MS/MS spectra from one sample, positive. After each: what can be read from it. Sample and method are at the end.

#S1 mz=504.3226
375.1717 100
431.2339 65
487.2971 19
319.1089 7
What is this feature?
Ion formula probably C29H47NO4P+. (p = 0.59). Observed at 958 s.
Assigned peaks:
- m/z 319.1089 C17H20O4P+
- m/z 375.1717 C21H28O4P+
- m/z 431.2339 C25H36O4P+
- m/z 487.2971 C29H44O4P+
Possible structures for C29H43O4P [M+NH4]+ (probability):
- CC(C)(C)c1cc2c(c(C(C)(C)C)c1)OP(=O)(O)Oc1c(cc(C(C)(C)C)cc1C(C)(C)C)C2: 47%
- other: 53%

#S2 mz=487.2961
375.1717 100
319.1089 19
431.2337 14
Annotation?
[M+H]+ of C29H43O4P; best candidate, uncertain: CC(C)(C)c1cc2c(c(C(C)(C)C)c1)OP(=O)(O)Oc1c(cc(C(C)(C)C)cc1C(C)(C)C)C2. Class: Organic phosphoric acids and derivatives. (p = 0.54). Observed at 959 s.
Assigned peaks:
- m/z 319.1089 C17H20O4P+
- m/z 375.1717 C21H28O4P+
- m/z 431.2337 C25H36O4P+
Possible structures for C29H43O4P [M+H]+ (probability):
- CC(C)(C)c1cc2c(c(C(C)(C)C)c1)OP(=O)(O)Oc1c(cc(C(C)(C)C)cc1C(C)(C)C)C2: 54%
- CC(C)(C)c1ccc2c(C(C)(C)C)c1Cc1c(C(C)(C)C)ccc(c1C(C)(C)C)OP(=O)(O)O2: 4%
- COP1(=O)Oc2c(cc(C(C)(C)C)cc2C(C)(C)C)-c2cc(C(C)(C)C)cc(C(C)(C)C)c2O1: 4%
- CC(C)(C)c1cc2c(c(C(C)(C)C)c1)Cc1c(cc(C(C)(C)C)cc1C(C)(C)C)OP(=O)(O)O2: 4%
- other: 34%

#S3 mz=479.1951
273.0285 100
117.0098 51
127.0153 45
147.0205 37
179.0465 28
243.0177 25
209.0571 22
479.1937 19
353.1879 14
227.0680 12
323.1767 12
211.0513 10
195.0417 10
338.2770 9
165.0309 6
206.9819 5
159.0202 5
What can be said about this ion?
Ion C21H37O8P2+, likely [M+H]+ of C21H36O8P2; structure open. (p = 0.81). Observed at 963 s.
Assigned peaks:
- m/z 127.0153 C2H8O4P+
- m/z 147.0205 C5H8O3P+
- m/z 159.0202 C6H8O3P+
- m/z 165.0309 C5H10O4P+
- m/z 179.0465 C6H12O4P+
- m/z 195.0417 C6H12O5P+
- m/z 206.9819 C2H9O7P2+
- m/z 209.0571 C7H14O5P+
- m/z 211.0513 C10H12O3P+
- m/z 243.0177 C6H13O6P2+
- m/z 273.0285 C7H15O7P2+
- m/z 323.1767 C18H28O3P+
- m/z 353.1879 C19H30O4P+
- m/z 479.1937 C21H37O8P2+ (precursor)
Possible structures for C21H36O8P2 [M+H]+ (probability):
- COP(=O)(OC)OCC1(CO)COP(Oc2ccc(C(C)(C)C)cc2C(C)(C)C)OC1 (in silico): 13%
- other: 87%

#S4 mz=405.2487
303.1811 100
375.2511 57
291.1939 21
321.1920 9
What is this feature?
Tentative formulas, best first: C21H33N4O4+, score 0.35. Observed at 967 s.

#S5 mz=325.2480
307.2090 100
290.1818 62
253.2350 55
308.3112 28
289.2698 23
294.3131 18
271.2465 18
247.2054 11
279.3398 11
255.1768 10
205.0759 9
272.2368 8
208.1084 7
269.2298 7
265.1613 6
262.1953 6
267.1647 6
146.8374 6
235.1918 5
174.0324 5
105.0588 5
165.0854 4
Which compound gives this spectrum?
Ion formula probably C18H33N2O3+. A better scan would help confirm this. Much of the strong signal is not assigned to this ion. Observed at 972 s.

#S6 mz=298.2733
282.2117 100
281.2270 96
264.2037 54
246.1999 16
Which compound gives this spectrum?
Ion formula probably C18H36NO2+. Much of the strong signal is not assigned to this ion. Observed at 979 s.

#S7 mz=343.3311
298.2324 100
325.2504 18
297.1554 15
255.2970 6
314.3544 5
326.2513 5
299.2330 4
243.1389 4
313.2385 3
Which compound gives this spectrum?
Ion formula probably C20H43N2O2+. Much of the strong signal is not assigned to this ion. Observed at 980 s.

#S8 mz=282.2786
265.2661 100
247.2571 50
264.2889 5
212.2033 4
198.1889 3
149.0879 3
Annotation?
Ion formula probably C18H36NO+. Much of the strong signal is not assigned to this ion. Observed at 985 s.

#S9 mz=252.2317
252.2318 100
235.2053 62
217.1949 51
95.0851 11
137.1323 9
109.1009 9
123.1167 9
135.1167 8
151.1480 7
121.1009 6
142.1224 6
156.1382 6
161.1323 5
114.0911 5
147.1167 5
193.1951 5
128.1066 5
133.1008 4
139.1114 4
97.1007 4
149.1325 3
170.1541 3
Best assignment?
Ion C16H30NO+, likely [M+H]+ of C16H29NO; structure open. Class: Fatty Acyls. (p = 0.85). Observed at 987 s.
Assigned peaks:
- m/z 95.0851 C7H11+
- m/z 97.1007 C7H13+
- m/z 109.1009 C8H13+
- m/z 114.0911 C6H12NO+
- m/z 121.1009 C9H13+
- m/z 123.1167 C9H15+
- m/z 128.1066 C7H14NO+
- m/z 133.1008 C10H13+
- m/z 135.1167 C10H15+
- m/z 137.1323 C10H17+
- m/z 139.1114 C9H15O+
- m/z 142.1224 C8H16NO+
- m/z 149.1325 C11H17+
- m/z 151.1480 C11H19+
- m/z 156.1382 C9H18NO+
- m/z 170.1541 C10H20NO+
- m/z 193.1951 C14H25+
- m/z 217.1949 C16H25+
- m/z 235.2053 C16H27O+
- m/z 252.2318 C16H30NO+ (precursor)

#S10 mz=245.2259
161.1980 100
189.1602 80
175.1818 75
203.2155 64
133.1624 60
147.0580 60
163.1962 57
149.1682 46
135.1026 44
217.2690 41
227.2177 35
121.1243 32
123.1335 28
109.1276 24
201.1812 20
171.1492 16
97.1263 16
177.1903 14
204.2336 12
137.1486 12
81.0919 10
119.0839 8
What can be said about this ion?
Ion formula C18H29+; adduct and structure open. A better scan would help confirm this. Much of the strong signal is not assigned to this ion. Observed at 991 s.

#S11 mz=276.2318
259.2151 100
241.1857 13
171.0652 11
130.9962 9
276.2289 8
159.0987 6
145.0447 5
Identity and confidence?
Ion formula C18H30NO+; adduct and structure open. A better scan would help confirm this. Much of the strong signal is not assigned to this ion. Observed at 995 s.

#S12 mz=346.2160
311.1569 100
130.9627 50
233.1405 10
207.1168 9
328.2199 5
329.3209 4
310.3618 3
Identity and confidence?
Ion formula probably C24H28NO+. A better scan would help confirm this. Much of the strong signal is not assigned to this ion. Observed at 1005 s.

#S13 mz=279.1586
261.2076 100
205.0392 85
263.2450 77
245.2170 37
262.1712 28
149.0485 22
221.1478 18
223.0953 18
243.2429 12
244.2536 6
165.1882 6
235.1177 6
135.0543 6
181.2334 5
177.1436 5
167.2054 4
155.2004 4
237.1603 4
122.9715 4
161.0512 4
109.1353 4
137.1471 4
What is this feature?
Ion formula probably C16H23O4+. A better scan would help confirm this. Much of the strong signal is not assigned to this ion. Observed at 1008 s.

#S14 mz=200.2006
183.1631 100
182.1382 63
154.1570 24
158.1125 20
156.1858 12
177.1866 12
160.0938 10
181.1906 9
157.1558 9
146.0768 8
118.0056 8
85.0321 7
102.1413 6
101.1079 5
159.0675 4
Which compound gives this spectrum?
Ion formula probably C12H26NO+. Observed at 1023 s.

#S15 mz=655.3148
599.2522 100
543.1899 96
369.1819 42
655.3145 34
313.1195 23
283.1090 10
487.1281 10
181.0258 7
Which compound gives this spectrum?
Tentative formulas, best first: C40H44N2NaO5+, score 0.19. Mass differences fit C4H8 to 599.2522. Observed at 1027 s.

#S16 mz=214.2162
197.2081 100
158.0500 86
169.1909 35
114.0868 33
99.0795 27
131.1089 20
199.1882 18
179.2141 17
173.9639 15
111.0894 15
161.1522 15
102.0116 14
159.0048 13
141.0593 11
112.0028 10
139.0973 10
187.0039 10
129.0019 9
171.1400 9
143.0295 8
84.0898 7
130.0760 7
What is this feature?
No confident match or formula. Observed at 1032 s.

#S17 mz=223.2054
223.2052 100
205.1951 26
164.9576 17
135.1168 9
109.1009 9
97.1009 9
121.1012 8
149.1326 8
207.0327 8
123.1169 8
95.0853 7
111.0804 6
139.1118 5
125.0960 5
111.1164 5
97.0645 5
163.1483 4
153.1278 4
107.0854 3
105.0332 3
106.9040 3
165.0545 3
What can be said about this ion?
Ion C15H27O+, likely [M+H]+ of C15H26O; structure open. (p = 0.80). Observed at 1033 s.
Assigned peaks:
- m/z 95.0853 C7H11+
- m/z 97.0645 C6H9O+
- m/z 97.1009 C7H13+
- m/z 107.0854 C8H11+
- m/z 109.1009 C8H13+
- m/z 111.0804 C7H11O+
- m/z 111.1164 C8H15+
- m/z 121.1012 C9H13+
- m/z 123.1169 C9H15+
- m/z 125.0960 C8H13O+
- m/z 135.1168 C10H15+
- m/z 139.1118 C9H15O+
- m/z 149.1326 C11H17+
- m/z 153.1278 C10H17O+
- m/z 163.1483 C12H19+
- m/z 205.1951 C15H25+
- m/z 223.2052 C15H27O+ (precursor)

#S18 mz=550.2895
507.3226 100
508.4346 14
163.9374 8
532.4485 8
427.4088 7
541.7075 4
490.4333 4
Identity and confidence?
Ion formula C27H46NNaO7P+; adduct and structure open. A better scan would help confirm this. Much of the strong signal is not assigned to this ion. Observed at 1041 s.

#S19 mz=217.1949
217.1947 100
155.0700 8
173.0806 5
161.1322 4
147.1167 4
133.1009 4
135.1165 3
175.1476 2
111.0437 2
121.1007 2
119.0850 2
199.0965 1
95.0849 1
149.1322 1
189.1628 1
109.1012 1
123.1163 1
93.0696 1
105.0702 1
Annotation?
Ion formula C16H25+; adduct and structure open. (p = 1.00). Observed at 1049 s.
Assigned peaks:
- m/z 93.0696 C7H9+
- m/z 95.0849 C7H11+
- m/z 105.0702 C8H9+
- m/z 109.1012 C8H13+
- m/z 119.0850 C9H11+
- m/z 121.1007 C9H13+
- m/z 123.1163 C9H15+
- m/z 133.1009 C10H13+
- m/z 135.1165 C10H15+
- m/z 147.1167 C11H15+
- m/z 149.1322 C11H17+
- m/z 161.1322 C12H17+
- m/z 175.1476 C13H19+
- m/z 189.1628 C14H21+
- m/z 217.1947 C16H25+ (precursor)

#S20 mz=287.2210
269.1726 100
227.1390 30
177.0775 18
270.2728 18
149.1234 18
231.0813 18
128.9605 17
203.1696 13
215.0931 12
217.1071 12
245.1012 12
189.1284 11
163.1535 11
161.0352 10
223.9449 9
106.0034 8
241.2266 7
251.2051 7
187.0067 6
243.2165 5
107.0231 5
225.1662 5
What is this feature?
Ion formula probably C16H31O4+. A better scan would help confirm this. Much of the strong signal is not assigned to this ion. Observed at 1053 s.

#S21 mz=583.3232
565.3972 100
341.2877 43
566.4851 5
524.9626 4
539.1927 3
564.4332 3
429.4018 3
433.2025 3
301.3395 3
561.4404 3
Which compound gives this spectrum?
Ion formula probably C32H48NaO8+. A better scan would help confirm this. Much of the strong signal is not assigned to this ion. Observed at 1057 s.

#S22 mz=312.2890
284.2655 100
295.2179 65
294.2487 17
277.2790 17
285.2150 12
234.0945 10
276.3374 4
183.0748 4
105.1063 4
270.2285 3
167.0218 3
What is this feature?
Ion formula probably C19H38NO2+. Much of the strong signal is not assigned to this ion. Observed at 1058 s.

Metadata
Organism or sample type: Homo sapiens
Acquired on: LTQ Orbitrap Velos
Preparation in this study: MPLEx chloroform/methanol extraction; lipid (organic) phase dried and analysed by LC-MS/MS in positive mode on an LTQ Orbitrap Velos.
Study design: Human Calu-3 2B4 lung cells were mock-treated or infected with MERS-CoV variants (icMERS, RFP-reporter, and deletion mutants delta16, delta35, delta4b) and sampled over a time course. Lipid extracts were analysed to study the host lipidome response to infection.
Sample metadata: treatment: MERS-CoV expressing RFP infection; material: Calu-3 2B4 cells; method: lipidomics, positive mode; time: 7 hours
Dataset: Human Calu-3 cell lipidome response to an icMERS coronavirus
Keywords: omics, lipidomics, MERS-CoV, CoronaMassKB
